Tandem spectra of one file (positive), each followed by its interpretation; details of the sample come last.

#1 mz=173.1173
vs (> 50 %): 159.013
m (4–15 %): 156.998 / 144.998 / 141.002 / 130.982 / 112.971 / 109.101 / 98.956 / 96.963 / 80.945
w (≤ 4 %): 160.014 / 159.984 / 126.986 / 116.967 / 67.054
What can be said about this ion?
Composition C9H17O3+; not identified further. Possibly formed in the source. Some main peaks are unassigned, so the spectrum may be mixed. The spectrum may be mixed. tR 558 s. CE 32.

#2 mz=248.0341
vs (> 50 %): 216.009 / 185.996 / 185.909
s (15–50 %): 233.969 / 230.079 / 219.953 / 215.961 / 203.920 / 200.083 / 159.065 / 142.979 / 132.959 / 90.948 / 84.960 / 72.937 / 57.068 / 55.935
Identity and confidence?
Likely inorganic or metal-containing ion. A better scan would help confirm this. tR 560 s. CE 32.

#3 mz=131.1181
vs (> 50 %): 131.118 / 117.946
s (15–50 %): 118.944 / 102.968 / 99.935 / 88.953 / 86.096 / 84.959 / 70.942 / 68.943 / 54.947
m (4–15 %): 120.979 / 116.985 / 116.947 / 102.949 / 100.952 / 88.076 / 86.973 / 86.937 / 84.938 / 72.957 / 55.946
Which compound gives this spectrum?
Likely inorganic or metal-containing ion. The spectrum may be mixed. tR 556 s. CE 32.

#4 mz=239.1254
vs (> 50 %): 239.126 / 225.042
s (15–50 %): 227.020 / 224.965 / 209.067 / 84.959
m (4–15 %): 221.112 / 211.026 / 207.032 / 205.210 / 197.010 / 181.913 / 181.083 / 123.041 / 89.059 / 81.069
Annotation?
Likely siloxane background ion. The spectrum may be mixed. tR 557 s. CE 32.

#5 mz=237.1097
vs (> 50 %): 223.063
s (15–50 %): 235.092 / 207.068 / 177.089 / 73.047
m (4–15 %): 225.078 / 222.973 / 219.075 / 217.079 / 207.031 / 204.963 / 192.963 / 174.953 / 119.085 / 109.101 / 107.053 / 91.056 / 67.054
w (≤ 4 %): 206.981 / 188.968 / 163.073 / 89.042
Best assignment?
Likely siloxane background ion. The spectrum may be mixed. tR 557 s. CE 32.

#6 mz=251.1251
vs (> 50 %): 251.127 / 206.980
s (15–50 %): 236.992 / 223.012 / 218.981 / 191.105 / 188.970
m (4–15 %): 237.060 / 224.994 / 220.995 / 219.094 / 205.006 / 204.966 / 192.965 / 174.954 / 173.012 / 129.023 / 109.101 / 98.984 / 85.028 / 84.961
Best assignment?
Small ions: 109.101 C8H13+, 85.028 C4H5O2+. The spectrum may be mixed. tR 557 s. CE 32.

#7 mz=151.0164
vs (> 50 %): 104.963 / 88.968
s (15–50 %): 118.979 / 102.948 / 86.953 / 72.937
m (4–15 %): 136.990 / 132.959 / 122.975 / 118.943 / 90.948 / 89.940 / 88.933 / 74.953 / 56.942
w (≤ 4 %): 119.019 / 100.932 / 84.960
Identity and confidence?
Likely inorganic or metal-containing ion. The spectrum may be mixed. tR 559 s. CE 32.

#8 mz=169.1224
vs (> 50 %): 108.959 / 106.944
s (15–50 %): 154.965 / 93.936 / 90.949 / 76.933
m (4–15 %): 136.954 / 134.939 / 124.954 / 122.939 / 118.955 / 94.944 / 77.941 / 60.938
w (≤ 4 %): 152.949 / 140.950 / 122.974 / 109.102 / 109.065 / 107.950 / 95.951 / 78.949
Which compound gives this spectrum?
Ion C10H17O2+, likely [M+H]+ of C10H16O2; structure open. Some main peaks are unassigned, so the spectrum may be mixed. The spectrum may be mixed. tR 559 s. CE 32.

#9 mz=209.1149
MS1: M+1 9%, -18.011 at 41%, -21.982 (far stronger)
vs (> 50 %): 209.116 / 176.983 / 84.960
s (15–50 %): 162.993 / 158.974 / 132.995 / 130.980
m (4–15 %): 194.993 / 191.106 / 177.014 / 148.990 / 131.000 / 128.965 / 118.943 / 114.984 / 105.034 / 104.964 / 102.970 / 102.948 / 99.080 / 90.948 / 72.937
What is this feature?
Composition C10H18NaO3+; not identified further. This ion alone may not settle the call. Some main peaks are unassigned, so the spectrum may be mixed. tR 556 s. CE 32.

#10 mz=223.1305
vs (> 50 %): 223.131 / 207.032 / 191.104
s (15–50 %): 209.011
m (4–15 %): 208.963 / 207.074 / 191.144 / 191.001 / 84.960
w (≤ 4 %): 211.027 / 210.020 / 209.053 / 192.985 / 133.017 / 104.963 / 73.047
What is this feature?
Ion C11H20NaO3+, likely [M+Na]+ of C11H20O3; structure open. The spectrum may be mixed. tR 558 s. CE 32.

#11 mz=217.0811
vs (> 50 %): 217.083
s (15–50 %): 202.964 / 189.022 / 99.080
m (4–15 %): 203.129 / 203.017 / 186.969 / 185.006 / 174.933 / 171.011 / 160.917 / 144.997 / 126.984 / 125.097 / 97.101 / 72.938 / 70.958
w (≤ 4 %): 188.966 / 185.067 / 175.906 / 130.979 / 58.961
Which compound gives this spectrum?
No confident match or formula. The spectrum may be mixed. tR 558 s. CE 32.

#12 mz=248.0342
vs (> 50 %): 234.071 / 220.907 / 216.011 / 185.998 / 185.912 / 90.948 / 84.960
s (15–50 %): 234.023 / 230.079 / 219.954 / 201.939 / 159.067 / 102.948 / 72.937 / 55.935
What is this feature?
Likely inorganic or metal-containing ion. A better scan would help confirm this. tR 555 s. CE 32.

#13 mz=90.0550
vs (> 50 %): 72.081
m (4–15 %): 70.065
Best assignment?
Ion formula probably C3H8NO2+. Some main peaks are unassigned, so the spectrum may be mixed. The spectrum may be mixed. tR 559 s. CE 32.

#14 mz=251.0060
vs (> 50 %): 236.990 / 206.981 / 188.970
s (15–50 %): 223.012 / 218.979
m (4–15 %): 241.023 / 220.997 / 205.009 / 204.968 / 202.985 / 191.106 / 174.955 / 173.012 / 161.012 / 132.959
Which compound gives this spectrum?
Likely inorganic or metal-containing ion. A better scan would help confirm this. The spectrum may be mixed. tR 558 s. CE 32.

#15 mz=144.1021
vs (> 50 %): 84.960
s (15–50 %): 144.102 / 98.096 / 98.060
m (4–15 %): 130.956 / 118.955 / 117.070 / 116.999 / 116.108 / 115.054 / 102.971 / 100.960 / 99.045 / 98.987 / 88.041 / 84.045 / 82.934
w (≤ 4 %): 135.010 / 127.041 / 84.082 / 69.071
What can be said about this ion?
Ion formula probably C7H14NO2+. This spectrum alone may not be enough to confirm it. Some main peaks are unassigned, so the spectrum may be mixed. The spectrum may be mixed. tR 559 s. CE 32.

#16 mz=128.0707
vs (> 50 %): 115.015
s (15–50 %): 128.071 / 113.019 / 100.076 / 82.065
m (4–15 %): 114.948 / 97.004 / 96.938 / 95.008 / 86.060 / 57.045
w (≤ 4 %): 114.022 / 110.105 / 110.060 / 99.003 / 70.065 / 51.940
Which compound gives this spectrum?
Composition C6H10NO2+; not identified further. A better scan would help confirm this. Some main peaks are unassigned, so the spectrum may be mixed. The spectrum may be mixed. tR 556 s. CE 32.

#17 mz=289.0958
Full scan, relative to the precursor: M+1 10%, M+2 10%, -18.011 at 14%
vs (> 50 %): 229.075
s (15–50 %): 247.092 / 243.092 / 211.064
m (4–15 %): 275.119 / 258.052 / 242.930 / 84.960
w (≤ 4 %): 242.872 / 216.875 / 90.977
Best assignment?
Mass differences fit C2H4O2 to 229.075. Tentative formulas, best first: C9H23O6P2+ (38% of fragment height). tR 560 s. CE 32.

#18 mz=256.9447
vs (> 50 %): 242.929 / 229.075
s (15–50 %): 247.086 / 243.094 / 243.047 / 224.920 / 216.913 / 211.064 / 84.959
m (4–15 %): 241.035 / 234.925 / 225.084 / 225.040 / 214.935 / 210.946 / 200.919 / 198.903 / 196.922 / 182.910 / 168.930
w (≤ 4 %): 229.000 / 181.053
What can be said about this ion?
Likely inorganic or metal-containing ion. The spectrum may be mixed. tR 560 s. CE 32.

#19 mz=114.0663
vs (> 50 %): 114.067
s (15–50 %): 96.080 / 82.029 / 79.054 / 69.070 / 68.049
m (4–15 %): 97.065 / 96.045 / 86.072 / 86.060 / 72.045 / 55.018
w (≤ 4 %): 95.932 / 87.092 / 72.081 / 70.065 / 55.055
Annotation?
Composition C4H8N3O+; not identified further. The spectrum may be mixed. tR 556 s. CE 32.

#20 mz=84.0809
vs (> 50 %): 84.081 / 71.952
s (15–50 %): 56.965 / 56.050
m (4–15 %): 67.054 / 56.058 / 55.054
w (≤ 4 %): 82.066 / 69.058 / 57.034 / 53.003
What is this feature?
Composition C5H10N+; not identified further. The spectrum may be mixed. tR 559 s. CE 32.

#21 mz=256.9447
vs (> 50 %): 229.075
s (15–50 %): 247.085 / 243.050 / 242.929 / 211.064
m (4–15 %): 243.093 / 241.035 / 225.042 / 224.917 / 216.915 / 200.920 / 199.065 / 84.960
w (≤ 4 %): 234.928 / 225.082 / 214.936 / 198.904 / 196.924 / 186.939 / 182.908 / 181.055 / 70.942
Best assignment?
Likely inorganic or metal-containing ion. The spectrum may be mixed. tR 555 s. CE 32.

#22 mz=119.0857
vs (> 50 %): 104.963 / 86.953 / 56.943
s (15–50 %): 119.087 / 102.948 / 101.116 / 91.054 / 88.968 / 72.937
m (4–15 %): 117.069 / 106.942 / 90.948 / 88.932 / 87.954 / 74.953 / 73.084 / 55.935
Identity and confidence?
Likely inorganic or metal-containing ion. The spectrum may be mixed. tR 559 s. CE 32.

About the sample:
Organism or sample type: Homo sapiens
Mass spectrometer: Thermo Q Exactive HF-X Orbitrap
Run type: standard
Material: NIST SRM 1950 blood plasma
This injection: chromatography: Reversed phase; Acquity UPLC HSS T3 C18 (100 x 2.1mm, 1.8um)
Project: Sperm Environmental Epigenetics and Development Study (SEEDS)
